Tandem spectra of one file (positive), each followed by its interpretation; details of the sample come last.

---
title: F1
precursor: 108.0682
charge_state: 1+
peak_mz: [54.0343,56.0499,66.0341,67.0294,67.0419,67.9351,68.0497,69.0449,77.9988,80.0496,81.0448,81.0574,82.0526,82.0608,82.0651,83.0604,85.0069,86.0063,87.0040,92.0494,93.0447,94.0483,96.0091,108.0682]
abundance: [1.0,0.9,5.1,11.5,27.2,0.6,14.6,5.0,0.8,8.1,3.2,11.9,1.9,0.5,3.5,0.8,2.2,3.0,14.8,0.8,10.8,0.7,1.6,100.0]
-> Precursor loses HCN to 81.0574. Fragments with one fitting formula: 93.0447 C5H5N2+, 81.0448 C4H5N2+, 80.0496 C5H6N+, 69.0449 C3H5N2+, 68.0497 C4H6N+, 67.0294 C3H3N2+, 66.0341 C4H4N+. No confident formula. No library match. Elutes at 331 s.

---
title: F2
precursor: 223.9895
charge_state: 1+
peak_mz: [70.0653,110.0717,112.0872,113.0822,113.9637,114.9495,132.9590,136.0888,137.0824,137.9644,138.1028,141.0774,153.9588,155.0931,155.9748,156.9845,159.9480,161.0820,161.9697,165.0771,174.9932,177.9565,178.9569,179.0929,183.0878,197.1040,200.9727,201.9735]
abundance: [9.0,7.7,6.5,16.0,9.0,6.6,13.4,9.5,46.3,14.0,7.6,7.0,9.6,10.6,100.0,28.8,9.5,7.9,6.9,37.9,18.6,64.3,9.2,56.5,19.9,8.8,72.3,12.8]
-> Likely inorganic or metal-containing ion. This scan alone may not settle the call. Confidence 0.73. Elutes at 339 s.

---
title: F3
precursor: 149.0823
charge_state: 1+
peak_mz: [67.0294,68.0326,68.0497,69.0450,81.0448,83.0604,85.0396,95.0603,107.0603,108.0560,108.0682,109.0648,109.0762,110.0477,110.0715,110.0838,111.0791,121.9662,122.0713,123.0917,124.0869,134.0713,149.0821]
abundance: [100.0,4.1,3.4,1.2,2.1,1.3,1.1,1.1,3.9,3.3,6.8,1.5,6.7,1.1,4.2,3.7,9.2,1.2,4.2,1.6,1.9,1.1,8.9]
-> Ion C7H9N4+, likely [M+H]+ of C7H8N4; structure open. Confidence 0.79. Elutes at 339 s.
Assigned peaks: 67.0294 = C3H3N2+ (loss of C4H6N2); 109.0762 = C6H9N2+ (loss of CN2); 110.0715 = C5H8N3+ (loss of C2HN); 122.0713 = C6H8N3+ (loss of HCN); 149.0821 = C7H9N4+ precursor
Ranked candidates for C7H8N4 [M+H]+: (2,6-dimethylpyrimidin-4-yl)cyanamide, Cc1cc(NC#N)nc(C)n1 0.40; (4,6-Dimethylpyrimidin-2-yl)cyanamide, Cc1cc(C)nc(NC#N)n1 0.14; 5,7-dimethyl-[1,2,4]triazolo[1,5-a]pyrimidine, Cc1cc(C)n2ncnc2n1 0.10; other 0.36

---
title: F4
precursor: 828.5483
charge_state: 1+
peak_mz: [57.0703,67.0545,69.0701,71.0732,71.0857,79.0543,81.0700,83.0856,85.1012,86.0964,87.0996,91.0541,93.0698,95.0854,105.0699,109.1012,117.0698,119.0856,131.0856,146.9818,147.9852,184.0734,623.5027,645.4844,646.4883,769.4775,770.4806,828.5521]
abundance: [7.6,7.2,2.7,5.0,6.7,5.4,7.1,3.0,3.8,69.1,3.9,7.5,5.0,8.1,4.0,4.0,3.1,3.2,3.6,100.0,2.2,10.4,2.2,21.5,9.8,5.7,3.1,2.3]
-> Ion C46H80NNaO8P+, likely [M+Na]+ of C46H80NO8P; structure open. Confidence 0.83. Elutes at 336 s.
Assigned peaks: 57.0703 = C4H9+; 67.0545 = C5H7+; 71.0857 = C5H11+; 79.0543 = C6H7+; 81.0700 = C6H9+; 86.0964 = C5H12N+; 91.0541 = C7H7+; 93.0698 = C7H9+; 95.0854 = C7H11+; 146.9818 = C2H5NaO4P+; 769.4775 = C43H71NaO8P+ (loss of C3H9N); 828.5521 = C46H80NNaO8P+ precursor

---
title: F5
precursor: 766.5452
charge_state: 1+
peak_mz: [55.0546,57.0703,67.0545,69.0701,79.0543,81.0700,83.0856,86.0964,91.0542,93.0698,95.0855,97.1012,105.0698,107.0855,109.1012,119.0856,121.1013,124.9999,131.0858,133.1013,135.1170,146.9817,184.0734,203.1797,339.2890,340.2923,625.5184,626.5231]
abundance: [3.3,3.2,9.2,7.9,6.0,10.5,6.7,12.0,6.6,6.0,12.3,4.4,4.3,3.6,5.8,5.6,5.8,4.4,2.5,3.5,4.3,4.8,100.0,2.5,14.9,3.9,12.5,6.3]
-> Fragments with one fitting formula: 121.1013 C9H13+, 119.0856 C9H11+, 109.1012 C8H13+, 95.0855 C7H11+, 93.0698 C7H9+, 91.0542 C7H7+, 86.0964 C5H12N+, 83.0856 C6H11+, 81.0700 C6H9+, 79.0543 C6H7+, 69.0701 C5H9+, 67.0545 C5H7+. No confident formula. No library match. Elutes at 339 s.

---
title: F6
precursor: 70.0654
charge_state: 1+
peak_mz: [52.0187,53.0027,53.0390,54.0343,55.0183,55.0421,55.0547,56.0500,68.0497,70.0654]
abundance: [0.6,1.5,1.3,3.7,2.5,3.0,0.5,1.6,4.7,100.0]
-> Ion C4H8N+, likely [M+H]+ of C4H7N; structure open. Elutes at 348 s.

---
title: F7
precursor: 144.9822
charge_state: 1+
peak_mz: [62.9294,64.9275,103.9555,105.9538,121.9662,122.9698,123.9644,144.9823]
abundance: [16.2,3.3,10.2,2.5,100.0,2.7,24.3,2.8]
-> Likely inorganic or metal-containing ion. Confidence 0.80. Elutes at 339 s.

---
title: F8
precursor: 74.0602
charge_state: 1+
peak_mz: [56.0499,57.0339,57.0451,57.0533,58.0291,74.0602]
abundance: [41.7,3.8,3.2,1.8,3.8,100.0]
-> Ion C3H8NO+, likely [M+H]+ of C3H7NO; structure open. Confidence 0.96. Elutes at 334 s.
Assigned peaks: 56.0499 = C3H6N+ (loss of H2O); 57.0339 = C3H5O+ (loss of NH3); 58.0291 = C2H4NO+ (loss of CH4); 74.0602 = C3H8NO+ precursor
Ranked candidates for C3H7NO [M+H]+: Aminoacetone, CC(=O)CN 0.42; Acetone oxime, CC(C)=NO 0.06; N-Methylacetamide, CNC(C)=O 0.03; 3-Aminopropanal, NCCC=O 0.03; other 0.46

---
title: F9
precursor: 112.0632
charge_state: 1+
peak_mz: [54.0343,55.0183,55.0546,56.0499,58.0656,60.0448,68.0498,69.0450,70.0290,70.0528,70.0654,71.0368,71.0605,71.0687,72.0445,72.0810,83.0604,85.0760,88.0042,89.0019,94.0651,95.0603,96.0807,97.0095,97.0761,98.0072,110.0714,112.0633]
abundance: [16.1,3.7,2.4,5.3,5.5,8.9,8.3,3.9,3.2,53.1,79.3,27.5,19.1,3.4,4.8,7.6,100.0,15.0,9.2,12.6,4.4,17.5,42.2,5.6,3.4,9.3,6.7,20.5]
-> Precursor loses C2H2O to 70.0528. Fragments with one fitting formula: 95.0603 C5H7N2+, 83.0604 C4H7N2+, 71.0605 C3H7N2+, 70.0654 C4H8N+, 68.0498 C4H6N+, 58.0656 C3H8N+, 56.0499 C3H6N+, 54.0343 C3H4N+. Often a marker: 70.0654 (proline immonium); isomers are possible. No confident formula. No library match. Elutes at 342 s.

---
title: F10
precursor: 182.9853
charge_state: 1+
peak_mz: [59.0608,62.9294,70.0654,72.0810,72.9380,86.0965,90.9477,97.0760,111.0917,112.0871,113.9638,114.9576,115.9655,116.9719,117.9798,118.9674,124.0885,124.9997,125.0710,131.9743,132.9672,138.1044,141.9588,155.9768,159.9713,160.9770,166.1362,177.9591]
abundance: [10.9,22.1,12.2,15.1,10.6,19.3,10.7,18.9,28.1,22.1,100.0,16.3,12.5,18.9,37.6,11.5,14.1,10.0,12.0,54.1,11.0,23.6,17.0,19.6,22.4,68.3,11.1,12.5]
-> Likely inorganic or metal-containing ion. Confidence 0.80. Elutes at 330 s.

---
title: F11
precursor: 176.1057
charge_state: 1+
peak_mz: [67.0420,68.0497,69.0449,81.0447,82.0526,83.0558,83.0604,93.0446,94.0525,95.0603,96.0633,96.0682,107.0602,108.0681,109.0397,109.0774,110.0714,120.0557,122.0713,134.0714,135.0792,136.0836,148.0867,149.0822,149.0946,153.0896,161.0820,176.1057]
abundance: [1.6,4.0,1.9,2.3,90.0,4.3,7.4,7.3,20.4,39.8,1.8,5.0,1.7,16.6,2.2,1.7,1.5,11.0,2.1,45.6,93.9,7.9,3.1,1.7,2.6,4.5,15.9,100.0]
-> Best ion formula, uncertain: C11H14NO+. The call may need more than this one scan. Elutes at 333 s.

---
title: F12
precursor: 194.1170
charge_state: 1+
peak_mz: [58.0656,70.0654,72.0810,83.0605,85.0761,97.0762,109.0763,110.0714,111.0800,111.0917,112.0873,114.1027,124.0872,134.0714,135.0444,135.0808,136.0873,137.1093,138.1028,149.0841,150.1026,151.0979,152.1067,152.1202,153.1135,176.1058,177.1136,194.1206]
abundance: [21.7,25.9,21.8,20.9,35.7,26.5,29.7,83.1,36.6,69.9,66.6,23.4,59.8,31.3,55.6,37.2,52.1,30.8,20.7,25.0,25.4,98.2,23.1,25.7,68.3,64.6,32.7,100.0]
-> Precursor loses H2O to 176.1058, C2H2O to 152.1067, C3H9N to 135.0444. Fragments with one fitting formula: 135.0808 C9H11O+, 85.0761 C4H9N2+, 72.0810 C4H10N+, 70.0654 C4H8N+, 58.0656 C3H8N+. Often a marker: 70.0654 (proline immonium); isomers are possible. No confident formula. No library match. Elutes at 343 s.

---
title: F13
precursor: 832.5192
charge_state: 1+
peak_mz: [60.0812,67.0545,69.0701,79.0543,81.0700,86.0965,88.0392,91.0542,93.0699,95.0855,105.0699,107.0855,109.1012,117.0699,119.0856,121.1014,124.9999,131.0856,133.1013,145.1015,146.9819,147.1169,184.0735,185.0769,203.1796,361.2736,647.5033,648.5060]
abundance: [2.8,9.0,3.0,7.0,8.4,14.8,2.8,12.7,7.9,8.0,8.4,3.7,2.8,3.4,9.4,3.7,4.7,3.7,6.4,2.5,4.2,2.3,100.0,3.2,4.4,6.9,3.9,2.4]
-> Fragments with one fitting formula: 133.1013 C10H13+, 119.0856 C9H11+, 105.0699 C8H9+, 95.0855 C7H11+, 93.0699 C7H9+, 91.0542 C7H7+, 86.0965 C5H12N+, 81.0700 C6H9+, 79.0543 C6H7+, 67.0545 C5H7+. No confident formula. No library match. Elutes at 339 s.

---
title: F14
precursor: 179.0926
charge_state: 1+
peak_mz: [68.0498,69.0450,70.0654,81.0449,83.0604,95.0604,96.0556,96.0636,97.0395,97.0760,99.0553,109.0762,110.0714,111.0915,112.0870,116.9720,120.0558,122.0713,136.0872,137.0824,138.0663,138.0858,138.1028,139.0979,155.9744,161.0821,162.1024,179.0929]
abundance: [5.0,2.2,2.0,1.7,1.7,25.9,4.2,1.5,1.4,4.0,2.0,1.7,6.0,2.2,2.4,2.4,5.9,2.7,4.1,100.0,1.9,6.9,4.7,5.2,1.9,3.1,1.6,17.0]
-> Ion C8H11N4O+, likely [M+H]+ of C8H10N4O; structure open. Confidence 0.85. Elutes at 335 s.
Assigned peaks: 68.0498 = C4H6N+; 95.0604 = C5H7N2+ (loss of C3H4N2O); 96.0556 = C4H6N3+ (loss of C4H5NO); 97.0760 = C5H9N2+ (loss of C3H2N2O); 110.0714 = C5H8N3+ (loss of C3H3NO); 120.0558 = C6H6N3+ (loss of C2H5NO); 136.0872 = C7H10N3+ (loss of HNCO); 137.0824 = C6H9N4+ (loss of C2H2O); 179.0929 = C8H11N4O+ precursor

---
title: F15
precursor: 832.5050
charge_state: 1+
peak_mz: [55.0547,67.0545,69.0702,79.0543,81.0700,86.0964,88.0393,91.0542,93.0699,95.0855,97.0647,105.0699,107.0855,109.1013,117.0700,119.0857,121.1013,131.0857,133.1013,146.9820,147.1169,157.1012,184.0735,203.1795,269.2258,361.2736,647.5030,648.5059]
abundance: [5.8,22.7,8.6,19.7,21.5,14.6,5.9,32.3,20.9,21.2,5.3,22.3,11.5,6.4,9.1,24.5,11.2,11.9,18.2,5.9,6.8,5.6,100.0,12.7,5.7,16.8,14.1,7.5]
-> Fragments with one fitting formula: 157.1012 C12H13+, 147.1169 C11H15+, 133.1013 C10H13+, 131.0857 C10H11+, 121.1013 C9H13+, 119.0857 C9H11+, 117.0700 C9H9+, 109.1013 C8H13+, 107.0855 C8H11+, 105.0699 C8H9+, 95.0855 C7H11+, 93.0699 C7H9+, 91.0542 C7H7+, 88.0393 C3H6NO2+, 86.0964 C5H12N+, 81.0700 C6H9+, 79.0543 C6H7+, 69.0702 C5H9+, 67.0545 C5H7+, 55.0547 C4H7+. Often a marker: 91.0542 (benzyl or tropylium); isomers are possible. No confident formula. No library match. Elutes at 327 s.

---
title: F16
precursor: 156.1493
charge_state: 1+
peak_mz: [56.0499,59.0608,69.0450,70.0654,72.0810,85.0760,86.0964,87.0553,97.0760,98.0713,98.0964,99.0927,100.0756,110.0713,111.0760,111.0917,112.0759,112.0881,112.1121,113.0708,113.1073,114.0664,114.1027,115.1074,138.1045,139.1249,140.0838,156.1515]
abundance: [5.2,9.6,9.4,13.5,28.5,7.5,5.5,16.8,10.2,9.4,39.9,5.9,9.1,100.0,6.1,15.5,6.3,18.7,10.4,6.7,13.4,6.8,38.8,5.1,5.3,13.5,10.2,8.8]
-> Best ion formula, uncertain: C8H18N3+. Confidence 0.76. Elutes at 348 s.
Assigned peaks: 56.0499 = C3H6N+; 59.0608 = C2H7N2+ (loss of C6H11N); 69.0450 = C3H5N2+ (loss of C5H13N); 70.0654 = C4H8N+ (loss of C4H10N2); 72.0810 = C4H10N+ (loss of C4H8N2); 85.0760 = C4H9N2+ (loss of C4H9N); 86.0964 = C5H12N+ (loss of C3H6N2); 97.0760 = C5H9N2+ (loss of C3H9N); 98.0713 = C4H8N3+ (loss of C4H10); 98.0964 = C6H12N+ (loss of C2H6N2); 99.0927 = C5H11N2+ (loss of C3H7N); 111.0917 = C6H11N2+ (loss of C2H7N); 112.1121 = C7H14N+ (loss of CH4N2); 113.1073 = C6H13N2+ (loss of C2H5N); 114.1027 = C5H12N3+ (loss of C3H6)

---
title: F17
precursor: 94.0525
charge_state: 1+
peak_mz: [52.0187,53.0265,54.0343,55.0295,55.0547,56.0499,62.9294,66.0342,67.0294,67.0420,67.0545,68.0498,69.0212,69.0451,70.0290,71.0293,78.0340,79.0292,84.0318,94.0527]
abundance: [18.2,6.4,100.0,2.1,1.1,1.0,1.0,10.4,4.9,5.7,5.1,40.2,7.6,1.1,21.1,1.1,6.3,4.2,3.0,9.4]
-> Fragments with one fitting formula: 78.0340 C5H4N+, 66.0342 C4H4N+, 54.0343 C3H4N+, 52.0187 C3H2N+. No confident formula. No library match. Elutes at 324 s.

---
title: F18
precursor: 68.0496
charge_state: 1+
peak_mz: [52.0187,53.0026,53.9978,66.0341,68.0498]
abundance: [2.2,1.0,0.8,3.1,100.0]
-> Ion C4H6N+, likely [M+H]+ of C4H5N; structure open. Elutes at 338 s.

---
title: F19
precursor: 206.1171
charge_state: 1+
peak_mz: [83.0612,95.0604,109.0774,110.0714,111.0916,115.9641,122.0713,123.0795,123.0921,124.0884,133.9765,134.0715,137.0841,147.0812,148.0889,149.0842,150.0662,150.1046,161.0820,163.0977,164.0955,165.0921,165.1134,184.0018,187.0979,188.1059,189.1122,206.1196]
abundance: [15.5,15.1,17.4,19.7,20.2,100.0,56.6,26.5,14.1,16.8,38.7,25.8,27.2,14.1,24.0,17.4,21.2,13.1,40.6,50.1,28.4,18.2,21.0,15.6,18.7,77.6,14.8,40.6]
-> Best ion formula, uncertain: C12H16NO2+. The call may need more than this one scan. Elutes at 330 s.

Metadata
Organism: Mus musculus
MS platform: Q-Exactive
Preparation in this study: Portal vein blood, C18 reversed-phase LC-MS in positive mode on a Q-Exactive.
Sample metadata: latitude and longitude as deposited: 32.84 N, 117.26 W; medium: high-fat diet; genotype: LDLR knockout; time: 4 weeks; material: portal vein blood; treatment: intermittent hypoxia (IHH); method: C18 reversed-phase, positive mode, Q-Exactive
Title: Mouse Blood Metabolites
Keywords: Mouse, Blood
MassIVE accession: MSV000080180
